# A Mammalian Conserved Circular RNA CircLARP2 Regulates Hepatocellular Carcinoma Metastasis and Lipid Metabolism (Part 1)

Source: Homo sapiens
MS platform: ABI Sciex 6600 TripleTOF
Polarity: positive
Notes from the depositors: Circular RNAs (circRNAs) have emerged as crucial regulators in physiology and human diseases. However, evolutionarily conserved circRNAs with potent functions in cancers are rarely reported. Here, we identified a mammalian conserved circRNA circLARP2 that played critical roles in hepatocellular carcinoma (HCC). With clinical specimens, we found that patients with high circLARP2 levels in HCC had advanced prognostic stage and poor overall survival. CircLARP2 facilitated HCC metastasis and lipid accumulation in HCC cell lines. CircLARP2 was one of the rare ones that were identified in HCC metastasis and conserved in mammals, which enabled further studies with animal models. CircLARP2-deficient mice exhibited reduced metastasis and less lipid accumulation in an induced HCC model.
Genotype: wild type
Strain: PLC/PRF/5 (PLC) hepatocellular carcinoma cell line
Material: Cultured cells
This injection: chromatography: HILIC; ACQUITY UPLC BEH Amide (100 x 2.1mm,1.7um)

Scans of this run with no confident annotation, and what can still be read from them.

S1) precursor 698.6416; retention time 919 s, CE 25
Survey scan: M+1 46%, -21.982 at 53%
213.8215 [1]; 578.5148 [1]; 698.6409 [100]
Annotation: The ion is C44H85NNaO3+. Another ion of the same compound would help confirm this.

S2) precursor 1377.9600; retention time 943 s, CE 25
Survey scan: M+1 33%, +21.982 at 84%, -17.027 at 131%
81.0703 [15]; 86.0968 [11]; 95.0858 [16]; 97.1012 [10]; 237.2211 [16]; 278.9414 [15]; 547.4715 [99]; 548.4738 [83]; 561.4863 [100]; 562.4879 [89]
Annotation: Low-mass fragments fit 97.1012 C7H13+, 95.0858 C7H11+, 86.0968 C5H12N+, 81.0703 C6H9+. No confident formula. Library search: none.

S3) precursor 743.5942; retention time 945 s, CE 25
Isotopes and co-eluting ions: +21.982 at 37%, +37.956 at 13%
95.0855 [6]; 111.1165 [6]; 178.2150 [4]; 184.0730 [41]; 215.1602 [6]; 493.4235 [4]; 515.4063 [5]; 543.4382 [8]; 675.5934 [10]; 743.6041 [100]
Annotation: Low-mass fragments fit 111.1165 C8H15+, 95.0855 C7H11+. No confident formula. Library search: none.

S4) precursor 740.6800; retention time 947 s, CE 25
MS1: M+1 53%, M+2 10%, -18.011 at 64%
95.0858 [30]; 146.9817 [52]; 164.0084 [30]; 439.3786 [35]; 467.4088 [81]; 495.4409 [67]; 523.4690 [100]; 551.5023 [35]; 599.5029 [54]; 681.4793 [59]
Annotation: Low-mass fragments fit 95.0858 C7H11+. No confident formula. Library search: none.

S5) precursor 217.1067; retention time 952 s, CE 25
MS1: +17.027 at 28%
80.9483 [31]; 89.0601 [6] "C4H9O2+"; 90.9769 [11]; 101.0600 [5] "C5H9O2+"; 111.0441 [27] "C6H7O2+"; 129.0546 [10] "C6H9O3+ (C4H8O2 lost)"; 155.0700 [67] "C8H11O3+ (C2H6O2 lost)"; 173.0806 [62] "C8H13O4+ (C2H4O lost)"; 199.0959 [9] "C10H15O4+ (H2O lost)"; 217.1062 [100] "C10H17O5+ (precursor)"
Annotation: C10H17O5+; most likely C10H16O5 as [M+H]+. No structure assigned. Confidence 0.80.
Possible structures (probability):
- Lactone G (AA-DEG), O=C1CCCCC(=O)OCCOCCO1 as [M+H]+, p=29%
- bis(2-hydroxyethyl) hexanedioate, O=C(CCCCC(=O)OCCO)OCCO as [M+H-H2O]+, p=5%
- none of these, p=66%

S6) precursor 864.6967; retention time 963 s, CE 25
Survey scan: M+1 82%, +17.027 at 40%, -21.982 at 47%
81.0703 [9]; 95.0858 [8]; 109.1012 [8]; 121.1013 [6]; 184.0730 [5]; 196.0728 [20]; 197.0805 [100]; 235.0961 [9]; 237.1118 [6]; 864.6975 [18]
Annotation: Low-mass fragments fit 121.1013 C9H13+, 109.1012 C8H13+, 95.0858 C7H11+, 81.0703 C6H9+. No confident formula. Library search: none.

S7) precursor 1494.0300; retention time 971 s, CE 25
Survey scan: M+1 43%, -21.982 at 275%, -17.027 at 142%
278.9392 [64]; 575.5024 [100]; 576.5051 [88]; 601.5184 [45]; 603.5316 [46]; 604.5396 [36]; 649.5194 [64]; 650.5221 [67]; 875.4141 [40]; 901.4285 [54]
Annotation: No confident formula. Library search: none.

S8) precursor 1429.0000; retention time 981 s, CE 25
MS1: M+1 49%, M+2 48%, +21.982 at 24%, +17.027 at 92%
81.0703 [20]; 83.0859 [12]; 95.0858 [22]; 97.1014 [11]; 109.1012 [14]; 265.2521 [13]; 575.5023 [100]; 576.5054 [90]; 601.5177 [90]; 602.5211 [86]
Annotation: The ion is C79H145O17P2+. What was isolated is the M+1 isotope of that ion.

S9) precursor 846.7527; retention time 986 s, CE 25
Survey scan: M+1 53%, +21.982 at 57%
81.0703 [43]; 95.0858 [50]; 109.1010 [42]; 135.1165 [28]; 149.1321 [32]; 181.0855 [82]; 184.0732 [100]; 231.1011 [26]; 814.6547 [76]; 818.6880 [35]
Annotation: Low-mass fragments fit 149.1321 C11H17+, 135.1165 C10H15+, 109.1010 C8H13+, 95.0858 C7H11+, 81.0703 C6H9+. No confident formula. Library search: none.

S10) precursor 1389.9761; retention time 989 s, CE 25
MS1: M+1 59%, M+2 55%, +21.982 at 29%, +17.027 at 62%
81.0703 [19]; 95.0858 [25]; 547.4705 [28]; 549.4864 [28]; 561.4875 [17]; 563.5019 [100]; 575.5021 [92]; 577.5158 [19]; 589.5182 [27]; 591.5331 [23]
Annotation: Low-mass fragments fit 95.0858 C7H11+, 81.0703 C6H9+. No confident formula. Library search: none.

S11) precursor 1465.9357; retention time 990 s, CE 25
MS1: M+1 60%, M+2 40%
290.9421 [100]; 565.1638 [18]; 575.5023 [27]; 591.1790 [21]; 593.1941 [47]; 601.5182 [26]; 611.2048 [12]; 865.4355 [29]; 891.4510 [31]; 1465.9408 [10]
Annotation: No confident formula. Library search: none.

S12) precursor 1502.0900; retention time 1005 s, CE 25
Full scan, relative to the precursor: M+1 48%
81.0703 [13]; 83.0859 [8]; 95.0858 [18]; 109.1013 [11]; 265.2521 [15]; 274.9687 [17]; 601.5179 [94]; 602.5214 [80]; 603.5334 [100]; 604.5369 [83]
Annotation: Tentative composition C83H156NO17P2+. What was isolated is the M+1 isotope of that ion.

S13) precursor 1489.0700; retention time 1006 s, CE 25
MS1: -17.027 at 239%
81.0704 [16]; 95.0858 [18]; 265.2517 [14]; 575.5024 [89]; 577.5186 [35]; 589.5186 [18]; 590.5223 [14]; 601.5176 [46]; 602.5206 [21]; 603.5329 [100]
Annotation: Low-mass fragments fit 95.0858 C7H11+, 81.0704 C6H9+. No confident formula. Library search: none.

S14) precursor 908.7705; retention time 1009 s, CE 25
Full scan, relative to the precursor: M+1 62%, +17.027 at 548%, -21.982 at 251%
81.0703 [16] "C6H9+"; 83.0859 [11] "C6H11+"; 95.0858 [21] "C7H11+"; 97.1015 [8] "C7H13+"; 109.1012 [14] "C8H13+"; 121.1012 [10] "C9H13+"; 135.1165 [10] "C10H15+"; 563.5020 [100] "C36H67O4+"; 609.4868 [12] "C40H65O4+"; 649.5164 [11]
Annotation: Tentative composition C58H102NO6+.

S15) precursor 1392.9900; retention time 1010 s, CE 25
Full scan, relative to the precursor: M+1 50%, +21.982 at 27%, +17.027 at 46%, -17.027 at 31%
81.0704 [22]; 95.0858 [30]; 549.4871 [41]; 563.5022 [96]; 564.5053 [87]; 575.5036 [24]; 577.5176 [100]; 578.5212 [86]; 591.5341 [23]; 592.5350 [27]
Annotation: Low-mass fragments fit 95.0858 C7H11+, 81.0704 C6H9+. No confident formula. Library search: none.

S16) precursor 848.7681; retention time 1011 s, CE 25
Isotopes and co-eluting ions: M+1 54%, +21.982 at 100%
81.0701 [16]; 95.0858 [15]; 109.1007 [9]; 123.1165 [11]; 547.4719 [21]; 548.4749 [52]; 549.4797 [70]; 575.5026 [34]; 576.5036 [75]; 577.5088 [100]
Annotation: The ion is C53H102NO6+.

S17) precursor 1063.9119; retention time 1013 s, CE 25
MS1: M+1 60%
86.0968 [4] "C5H12N+"; 124.9998 [2]; 184.0729 [100] "C5H15NO4P+"
Annotation: Tentatively CCCCCCCCC=CCCCCCCCCCCCCCC(=O)OC(C=CCCCCCCCCCCCCC)C(COP(=O)([O-])OCC[N+](C)(C)C)NC(=O)CCCCCC=CCCCCCCCCC or a related isomer (C64H123N2O7P, [M+H]+). Confidence 0.51.

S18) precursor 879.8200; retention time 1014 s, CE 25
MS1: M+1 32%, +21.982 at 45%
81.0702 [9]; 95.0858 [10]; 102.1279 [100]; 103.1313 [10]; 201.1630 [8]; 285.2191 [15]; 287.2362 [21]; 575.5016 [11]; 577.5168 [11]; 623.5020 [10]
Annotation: Tentative composition C55H108NO6+. What was isolated is the M+1 isotope of that ion. Confidence 0.74.

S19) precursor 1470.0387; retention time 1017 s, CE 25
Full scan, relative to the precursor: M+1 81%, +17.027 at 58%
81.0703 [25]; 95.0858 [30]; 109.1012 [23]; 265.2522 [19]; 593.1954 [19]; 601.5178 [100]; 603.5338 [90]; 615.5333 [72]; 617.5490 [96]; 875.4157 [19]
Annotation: Low-mass fragments fit 109.1012 C8H13+, 95.0858 C7H11+, 81.0703 C6H9+. No confident formula. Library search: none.

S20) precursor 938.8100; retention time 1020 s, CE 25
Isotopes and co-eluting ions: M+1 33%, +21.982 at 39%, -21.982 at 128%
81.0705 [88] "C6H9+"; 85.1015 [92] "C6H13+"; 95.0859 [100] "C7H11+"; 109.1013 [73] "C8H13+"; 121.1013 [70] "C9H13+"; 131.0851 [60] "C10H11+"; 311.2361 [94]; 590.5218 [73]; 610.5249 [61]; 639.5221 [64] "C39H70NNaO4+•"
Annotation: Tentative composition C58H109NNaO6+. Another ion of the same compound would help confirm this. Confidence 0.60.

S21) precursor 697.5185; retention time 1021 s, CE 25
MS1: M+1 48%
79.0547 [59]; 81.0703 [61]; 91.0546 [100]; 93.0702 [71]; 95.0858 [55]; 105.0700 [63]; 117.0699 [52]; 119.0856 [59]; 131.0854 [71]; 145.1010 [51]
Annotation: Ranked ion formulas (unconfirmed): C47H69O4+ 0.56. Top candidate: [M+H]+ of C47H68O4. Assuming C47H69O4+: peaks explained: 145.1010 C11H13+, 131.0854 C10H11+, 119.0856 C9H11+, 117.0699 C9H9+, 105.0700 C8H9+, 95.0858 C7H11+, 93.0702 C7H9+, 91.0546 C7H7+, 81.0703 C6H9+, 79.0547 C6H7+. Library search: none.

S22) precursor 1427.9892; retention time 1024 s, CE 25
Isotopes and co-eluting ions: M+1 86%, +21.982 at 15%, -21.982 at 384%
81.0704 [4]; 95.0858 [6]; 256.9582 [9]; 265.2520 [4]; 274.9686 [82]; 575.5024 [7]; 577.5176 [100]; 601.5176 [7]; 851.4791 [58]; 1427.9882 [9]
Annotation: Tentative composition C77H146NaO17P2+. Another ion of the same compound would help confirm this. Much of the strong signal is not assigned to this ion.

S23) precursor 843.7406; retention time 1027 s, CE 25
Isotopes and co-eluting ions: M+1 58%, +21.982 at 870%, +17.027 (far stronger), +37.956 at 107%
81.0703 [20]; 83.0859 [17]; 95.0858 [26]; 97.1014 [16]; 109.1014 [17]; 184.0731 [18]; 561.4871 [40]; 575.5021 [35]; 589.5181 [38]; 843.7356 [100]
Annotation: Low-mass fragments fit 109.1014 C8H13+, 97.1014 C7H13+, 95.0858 C7H11+, 83.0859 C6H11+, 81.0703 C6H9+. No confident formula. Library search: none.

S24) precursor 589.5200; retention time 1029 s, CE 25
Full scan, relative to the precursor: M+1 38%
81.0703 [14] "C6H9+"; 83.0859 [12] "C6H11+"; 95.0858 [18] "C7H11+"; 97.1014 [11] "C7H13+"; 109.1013 [11] "C8H13+"; 121.1011 [11] "C9H13+"; 135.1166 [11] "C10H15+"; 251.2361 [7]; 265.2520 [6] "C18H33O+"; 589.5171 [100] "C38H69O4+ (precursor)"
Annotation: Tentative composition C38H69O4+.

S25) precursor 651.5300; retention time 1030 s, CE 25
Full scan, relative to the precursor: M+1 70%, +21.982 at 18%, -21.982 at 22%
81.0703 [15] "C6H9+"; 83.0860 [10] "C6H11+"; 91.0546 [8] "C7H7+"; 93.0702 [10] "C7H9+"; 95.0858 [18] "C7H11+"; 109.1014 [11] "C8H13+"; 121.1012 [11] "C9H13+"; 131.0855 [9] "C10H11+"; 135.1167 [9] "C10H15+"; 651.5334 [100] "C43H71O4+ (precursor)"
Annotation: C43H71O4+; most likely C43H72O5 as [M+H-H2O]+. No structure assigned. Likely class: Glycerolipids. Confidence 0.88.

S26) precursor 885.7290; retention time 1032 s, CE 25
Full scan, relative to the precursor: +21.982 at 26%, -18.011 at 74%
85.1015 [1] "C6H13+"; 262.2527 [1]; 264.2680 [1]; 351.2287 [1] "C22H32NaO2+"; 535.5065 [1] "C33H68NaO3+"; 557.4898 [1] "C35H66NaO3+"; 631.5062 [2] "C41H68NaO3+"; 885.7281 [100] "C57H98NaO5+ (precursor)"
Annotation: Tentative composition C57H98NaO5+. Another ion of the same compound would help confirm this. Confidence 0.81.

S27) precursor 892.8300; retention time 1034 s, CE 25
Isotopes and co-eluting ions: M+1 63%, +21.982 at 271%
81.0704 [5] "C6H9+"; 88.1124 [100]; 95.0860 [5] "C7H11+"; 262.2525 [29] "C18H32N+"; 264.2679 [9] "C18H34N+"; 609.4854 [6]; 610.5922 [9]; 621.4853 [8]; 635.5013 [12]; 649.5171 [5]
Annotation: Tentative composition C56H110NO6+. Confidence 0.90.

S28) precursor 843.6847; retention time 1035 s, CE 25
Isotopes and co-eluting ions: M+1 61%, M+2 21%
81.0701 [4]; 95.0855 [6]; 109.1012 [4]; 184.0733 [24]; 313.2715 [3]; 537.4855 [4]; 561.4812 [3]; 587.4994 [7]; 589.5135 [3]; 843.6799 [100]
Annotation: Low-mass fragments fit 109.1012 C8H13+, 95.0855 C7H11+, 81.0701 C6H9+. No confident formula. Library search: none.

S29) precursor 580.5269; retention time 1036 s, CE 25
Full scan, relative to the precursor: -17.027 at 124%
81.0703 [8] "C6H9+"; 83.0859 [9] "C6H11+"; 84.0893 [4]; 85.1016 [6] "C6H13+"; 95.0858 [12] "C7H11+"; 96.0891 [6]; 97.1013 [6] "C7H13+"; 109.1013 [7] "C8H13+"; 110.1046 [4]; 580.5283 [100] "C36H70NO4+ (precursor)"
Annotation: Tentative composition C36H70NO4+. Another ion of the same compound would help confirm this. Confidence 0.84.

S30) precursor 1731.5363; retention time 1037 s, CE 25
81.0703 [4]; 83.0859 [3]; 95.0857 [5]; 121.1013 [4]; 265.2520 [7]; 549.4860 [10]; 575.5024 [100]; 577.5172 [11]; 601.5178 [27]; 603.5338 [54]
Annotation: Tentative composition C110H204NO12+. Another ion of the same compound would help confirm this. Much of the strong signal is not assigned to this ion.

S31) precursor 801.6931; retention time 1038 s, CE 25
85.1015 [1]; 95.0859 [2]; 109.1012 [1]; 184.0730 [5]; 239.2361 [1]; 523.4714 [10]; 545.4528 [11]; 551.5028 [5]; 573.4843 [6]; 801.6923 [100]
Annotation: Low-mass fragments fit 109.1012 C8H13+, 95.0859 C7H11+, 85.1015 C6H13+. No confident formula. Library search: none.

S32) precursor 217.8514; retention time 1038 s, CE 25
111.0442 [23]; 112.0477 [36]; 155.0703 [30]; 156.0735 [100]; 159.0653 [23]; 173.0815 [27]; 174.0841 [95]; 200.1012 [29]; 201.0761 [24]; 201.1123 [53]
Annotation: No confident formula. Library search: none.

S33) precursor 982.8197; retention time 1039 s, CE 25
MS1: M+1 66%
81.0691 [12] "C6H9+"; 91.0545 [12] "C7H7+"; 93.0689 [13]; 95.0846 [11]; 105.0700 [10] "C8H9+"; 119.0856 [10] "C9H11+"; 131.0854 [12] "C10H11+"; 699.5344 [12] "C42H76KO5+"; 700.5345 [13]; 725.5489 [100] "C44H78KO5+"
Annotation: Tentative composition C60H113KNO6+. Another ion of the same compound would help confirm this. Confidence 0.75.

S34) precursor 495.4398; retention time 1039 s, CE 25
81.0703 [11] "C6H9+"; 85.1016 [15] "C6H13+"; 95.0858 [24] "C7H11+"; 109.1013 [17] "C8H13+"; 123.1168 [8] "C9H15+"; 183.1741 [9] "C12H23O+"; 211.2052 [10] "C14H27O+"; 383.1400 [9]; 439.2026 [17]; 495.4395 [100] "C31H59O4+ (precursor)"
Annotation: Tentative composition C31H59O4+. This scan alone may not settle the call. Confidence 0.79.
